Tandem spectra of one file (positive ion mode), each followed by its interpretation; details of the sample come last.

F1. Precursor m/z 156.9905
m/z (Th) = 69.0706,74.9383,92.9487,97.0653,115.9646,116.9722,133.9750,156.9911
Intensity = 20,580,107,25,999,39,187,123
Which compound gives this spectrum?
Likely inorganic or metal-containing ion. (p = 0.80). RT = 5.8 min

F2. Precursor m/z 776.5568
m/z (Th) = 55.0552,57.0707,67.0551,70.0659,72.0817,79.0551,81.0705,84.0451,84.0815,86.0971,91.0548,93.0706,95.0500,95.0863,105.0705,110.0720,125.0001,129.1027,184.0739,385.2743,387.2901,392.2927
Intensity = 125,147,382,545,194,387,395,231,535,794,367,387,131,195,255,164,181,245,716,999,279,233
ion = C4H7+,C4H9+,C5H7+,C4H8N+,C4H10N+,C6H7+,C6H9+,C4H6NO+,C5H10N+,C5H12N+,C7H7+,C7H9+,C6H7O+,C7H11+,C8H9+,-,C2H6O4P+,-,C5H15NO4P+,-,C25H39O3+,C24H40O4+•
Which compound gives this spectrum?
Best ion formula, uncertain: C45H79NO7P+. (p = 0.80). RT = 5.8 min

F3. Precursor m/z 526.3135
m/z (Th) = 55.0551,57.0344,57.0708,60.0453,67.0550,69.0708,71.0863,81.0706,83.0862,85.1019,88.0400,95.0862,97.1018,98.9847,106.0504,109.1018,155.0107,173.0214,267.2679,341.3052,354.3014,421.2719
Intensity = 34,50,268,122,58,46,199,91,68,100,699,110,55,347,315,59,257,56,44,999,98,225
ion = -,C3H5O+,C4H9+,C2H6NO+,C5H7+,C5H9+,C5H11+,C6H9+,C6H11+,C6H13+,C3H6NO2+,C7H11+,C7H13+,H4O4P+,C3H8NO3+,C8H13+,C3H8O5P+,C3H10O6P+,-,-,C21H40NO3+,C21H42O6P+
What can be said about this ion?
Composition C24H49NO9P+; not identified further. Class: Glycerophospholipids. (p = 1.00). RT = 5.7 min

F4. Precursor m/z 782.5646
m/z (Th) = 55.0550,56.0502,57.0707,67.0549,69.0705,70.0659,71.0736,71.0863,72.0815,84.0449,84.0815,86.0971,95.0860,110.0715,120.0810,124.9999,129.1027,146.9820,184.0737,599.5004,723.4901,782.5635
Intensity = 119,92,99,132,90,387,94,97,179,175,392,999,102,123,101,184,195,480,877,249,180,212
ion = C4H7+,C3H6N+,C4H9+,C5H7+,C5H9+,C4H8N+,-,C5H11+,C4H10N+,C4H6NO+,C5H10N+,C5H12N+,C7H11+,-,C8H10N+,-,-,C2H5NaO4P+,-,-,-,C42H82NNaO8P+ (precursor)
Annotation?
Composition C42H82NNaO8P+; not identified further. Class: Glycerophospholipids. A better scan would help confirm this. (p = 0.91). RT = 5.9 min

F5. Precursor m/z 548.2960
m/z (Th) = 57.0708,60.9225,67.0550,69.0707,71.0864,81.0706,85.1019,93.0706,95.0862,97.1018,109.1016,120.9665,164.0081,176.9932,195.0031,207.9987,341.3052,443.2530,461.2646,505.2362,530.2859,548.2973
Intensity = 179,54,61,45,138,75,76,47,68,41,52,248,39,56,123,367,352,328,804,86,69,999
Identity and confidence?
Composition C24H48NNaO9P+; not identified further. RT = 5.6 min

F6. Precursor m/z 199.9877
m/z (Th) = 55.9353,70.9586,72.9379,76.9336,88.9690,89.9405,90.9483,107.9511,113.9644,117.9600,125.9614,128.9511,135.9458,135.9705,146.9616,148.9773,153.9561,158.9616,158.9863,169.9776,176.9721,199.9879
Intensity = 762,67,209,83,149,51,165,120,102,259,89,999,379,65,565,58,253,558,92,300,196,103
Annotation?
Likely inorganic or metal-containing ion. (p = 0.80). RT = 5.8 min

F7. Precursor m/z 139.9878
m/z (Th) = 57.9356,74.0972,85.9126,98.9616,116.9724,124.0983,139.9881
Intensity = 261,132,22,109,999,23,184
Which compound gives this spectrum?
Likely inorganic or metal-containing ion. A better scan would help confirm this. (p = 0.78). RT = 5.7 min

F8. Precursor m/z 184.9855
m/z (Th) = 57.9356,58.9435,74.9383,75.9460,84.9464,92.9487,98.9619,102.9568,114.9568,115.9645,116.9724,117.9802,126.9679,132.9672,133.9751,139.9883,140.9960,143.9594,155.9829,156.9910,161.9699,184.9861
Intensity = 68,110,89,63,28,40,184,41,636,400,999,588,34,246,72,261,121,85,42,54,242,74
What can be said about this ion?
Likely inorganic or metal-containing ion. (p = 0.80). RT = 5.8 min

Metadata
Organism or sample type: Mus musculus
MS platform: Q Exactive Plus
Treatment: influenza A virus infection
Latitude and longitude as deposited: 35.19 N, 97.44 W
Material: lung tissue
Health: influenza
Method: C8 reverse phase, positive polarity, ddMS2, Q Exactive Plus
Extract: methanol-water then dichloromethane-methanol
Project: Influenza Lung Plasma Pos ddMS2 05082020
